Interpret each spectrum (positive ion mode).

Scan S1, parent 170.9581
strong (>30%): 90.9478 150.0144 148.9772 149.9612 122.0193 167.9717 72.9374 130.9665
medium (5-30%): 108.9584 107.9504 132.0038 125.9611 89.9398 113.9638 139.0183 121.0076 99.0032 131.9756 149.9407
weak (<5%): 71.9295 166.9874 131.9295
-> Reads as inorganic or metal-containing ion. Eluted at 3.9 min.

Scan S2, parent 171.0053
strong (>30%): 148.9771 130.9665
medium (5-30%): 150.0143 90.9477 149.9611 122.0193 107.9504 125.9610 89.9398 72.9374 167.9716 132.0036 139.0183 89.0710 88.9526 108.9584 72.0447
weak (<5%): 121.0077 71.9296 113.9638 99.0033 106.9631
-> Reads as inorganic or metal-containing ion. Eluted at 6.3 min.

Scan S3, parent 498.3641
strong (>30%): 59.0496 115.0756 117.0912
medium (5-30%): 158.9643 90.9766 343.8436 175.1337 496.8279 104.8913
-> C24H52NO9+; most likely C24H48O9 as [M+NH4]+. No structure assigned. Class: Organooxygen compounds. Eluted at 6.7 min.
Fragment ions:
  175.1337 = C9H19O3+
  117.0912 = C6H13O2+
  115.0756 = C6H11O2+
  59.0496 = C3H7O+

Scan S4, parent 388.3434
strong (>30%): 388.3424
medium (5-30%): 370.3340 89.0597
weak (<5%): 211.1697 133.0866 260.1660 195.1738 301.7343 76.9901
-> Ion formula probably C22H46NO4+. Eluted at 8.1 min.
Fragment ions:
  388.3424 = precursor
  370.3340 = C22H44NO3+ loss of H2O
  211.1697 = C13H23O2+
  195.1738 = C13H23O+

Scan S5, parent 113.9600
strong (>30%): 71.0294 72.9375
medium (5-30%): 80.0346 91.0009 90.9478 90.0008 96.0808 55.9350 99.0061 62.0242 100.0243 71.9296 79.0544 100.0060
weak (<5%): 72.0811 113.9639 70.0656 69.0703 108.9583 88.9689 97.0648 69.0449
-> No annotation. Eluted at 9.1 min.

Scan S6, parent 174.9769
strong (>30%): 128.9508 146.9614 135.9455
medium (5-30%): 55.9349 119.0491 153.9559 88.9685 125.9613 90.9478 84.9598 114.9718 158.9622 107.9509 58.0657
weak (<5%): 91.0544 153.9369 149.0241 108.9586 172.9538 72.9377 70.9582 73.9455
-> Reads as inorganic or metal-containing ion. Eluted at 10.6 min.

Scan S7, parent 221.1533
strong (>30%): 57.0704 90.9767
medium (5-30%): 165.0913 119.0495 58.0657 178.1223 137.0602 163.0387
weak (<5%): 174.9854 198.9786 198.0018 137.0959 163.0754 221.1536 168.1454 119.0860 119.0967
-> [M+H]+ of C14H20O2, probably 2,6-Di-tert-butyl-1,4-benzoquinone, CC(C)(C)C1=CC(=O)C=C(C(C)(C)C)C1=O. Eluted at 11.0 min.
Fragment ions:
  221.1536 = precursor
  165.0913 = C10H13O2+ loss of C4H8
  137.0602 = C8H9O2+ loss of C6H12
  119.0495 = C8H7O+
  57.0704 = C4H9+
Candidates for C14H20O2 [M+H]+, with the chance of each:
  2,6-Di-tert-butyl-1,4-benzoquinone, CC(C)(C)C1=CC(=O)C=C(C(C)(C)C)C1=O (0.82)
  CC(C)(C)C1=CC(=O)C(C(C)(C)C)=CC1=O (0.07)
  not listed (0.11)

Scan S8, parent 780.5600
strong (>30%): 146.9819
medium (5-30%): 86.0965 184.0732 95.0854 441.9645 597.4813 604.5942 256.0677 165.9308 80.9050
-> Unassigned. Eluted at 12.4 min.

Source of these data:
Mass spectrometer: Q-Exactive plus
Sample: dose: 0.0001 relative concentration; run type: standard; method: MS1 resolution 17K, TOP4; material: NIST standard mixture
Dataset: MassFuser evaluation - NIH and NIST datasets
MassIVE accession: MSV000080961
